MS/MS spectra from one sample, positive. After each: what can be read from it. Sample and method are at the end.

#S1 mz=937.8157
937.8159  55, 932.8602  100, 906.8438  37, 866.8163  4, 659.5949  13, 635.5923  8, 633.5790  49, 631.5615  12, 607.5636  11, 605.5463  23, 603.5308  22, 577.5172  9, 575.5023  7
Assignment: Ion formula probably C59H110NaO6+. Retention time: 11.1 min.

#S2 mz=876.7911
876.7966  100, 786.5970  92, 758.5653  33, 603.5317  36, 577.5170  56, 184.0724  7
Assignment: Ion formula probably C55H104NO6+. The selected precursor is its M+2 isotope peak. Retention time: 11.2 min.

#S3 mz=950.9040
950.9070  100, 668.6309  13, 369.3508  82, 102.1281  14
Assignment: Ion formula probably C60H120NO6+. A better scan would help confirm this. Retention time: 11.0 min.
Peaks:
- m/z 950.9070 C60H120NO6+ (precursor)
- m/z 369.3508 C27H45+

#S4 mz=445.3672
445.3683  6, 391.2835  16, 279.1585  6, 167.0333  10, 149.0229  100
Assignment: Ion formula probably C29H49O3+. Retention time: 11.3 min.
Peaks:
- m/z 445.3683 C29H49O3+ (precursor)
- m/z 149.0229 C8H5O3+

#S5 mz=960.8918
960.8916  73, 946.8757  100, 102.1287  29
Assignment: Ion formula probably C61H118NO6+. Retention time: 10.7 min.
Peaks:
- m/z 960.8916 C61H118NO6+ (precursor)
- m/z 946.8757 C60H116NO6+ (loss of CH2)

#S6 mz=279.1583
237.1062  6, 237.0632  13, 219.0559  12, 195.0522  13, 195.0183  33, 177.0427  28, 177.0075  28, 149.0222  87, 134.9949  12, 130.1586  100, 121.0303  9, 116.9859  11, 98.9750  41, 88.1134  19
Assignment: Ion formula probably C16H23O4+. Much of the strong signal is not assigned to this ion. Retention time: 11.3 min.

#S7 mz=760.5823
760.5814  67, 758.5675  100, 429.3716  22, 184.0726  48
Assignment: Ion formula C42H83NO8P+; adduct and structure open. Retention time: 11.4 min.

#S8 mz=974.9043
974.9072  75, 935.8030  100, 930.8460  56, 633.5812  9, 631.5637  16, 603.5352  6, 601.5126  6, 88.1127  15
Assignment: Ion formula C62H120NO6+; adduct and structure open. A better scan would help confirm this. Retention time: 10.9 min.

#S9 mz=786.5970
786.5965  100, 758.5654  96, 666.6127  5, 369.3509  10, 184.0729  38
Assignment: Ion formula probably C44H85NO8P+. Class: Glycerophospholipids. Retention time: 11.2 min.
Peaks:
- m/z 786.5965 C44H85NO8P+ (precursor)
- m/z 758.5654 C42H81NO8P+ (loss of C2H4)
- m/z 369.3509 C27H45+
- m/z 184.0729 C5H15NO4P+

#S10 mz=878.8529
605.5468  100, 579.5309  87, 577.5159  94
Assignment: Ion formula probably C56H112NO5+. A better scan would help confirm this. Retention time: 10.9 min.

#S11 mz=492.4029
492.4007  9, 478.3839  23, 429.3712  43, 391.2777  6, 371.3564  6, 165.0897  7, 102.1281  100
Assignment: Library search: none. Tentative formulas, best first: C30H54NO4+, score 0.63. The first would be C30H53NO4 as [M+H]+. Under C30H54NO4+: fragments: 429.3712 C29H49O2+, 102.1281 C6H16N+. Retention time: 11.1 min.

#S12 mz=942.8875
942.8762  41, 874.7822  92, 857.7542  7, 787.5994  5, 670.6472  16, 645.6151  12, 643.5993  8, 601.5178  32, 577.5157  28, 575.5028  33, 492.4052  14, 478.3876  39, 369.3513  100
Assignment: Ion formula probably C61H116NO5+. Another ion of the same compound would help confirm this. Retention time: 11.3 min.
Peaks:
- m/z 942.8762 C61H116NO5+ (precursor)
- m/z 670.6472 C45H84NO2+
- m/z 645.6151 C43H81O3+
- m/z 643.5993 C43H79O3+
- m/z 601.5178 C39H69O4+
- m/z 577.5157 C37H69O4+
- m/z 575.5028 C37H67O4+
- m/z 492.4052 C30H54NO4+
- m/z 478.3876 C29H52NO4+
- m/z 369.3513 C27H45+

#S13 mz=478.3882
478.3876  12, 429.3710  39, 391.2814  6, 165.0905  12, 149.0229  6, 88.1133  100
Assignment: Ion formula probably C29H52NO4+. Retention time: 11.1 min.

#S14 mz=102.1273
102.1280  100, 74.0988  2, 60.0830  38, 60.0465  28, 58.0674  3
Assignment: Ion formula probably C6H16N+. May be an in-source fragment. Retention time: 11.1 min.

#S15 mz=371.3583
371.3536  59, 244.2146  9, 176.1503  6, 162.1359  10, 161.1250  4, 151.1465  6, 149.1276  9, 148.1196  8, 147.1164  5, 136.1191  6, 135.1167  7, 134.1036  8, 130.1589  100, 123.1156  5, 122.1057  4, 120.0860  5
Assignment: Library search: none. No confident formula. Fragments with one fitting formula: 149.1276 C6H17N2O2+, 147.1164 C11H15+, 135.1167 C10H15+, 130.1589 C8H20N+. Retention time: 11.1 min.

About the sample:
Sample origin: Homo sapiens
Material: plasma
Dataset: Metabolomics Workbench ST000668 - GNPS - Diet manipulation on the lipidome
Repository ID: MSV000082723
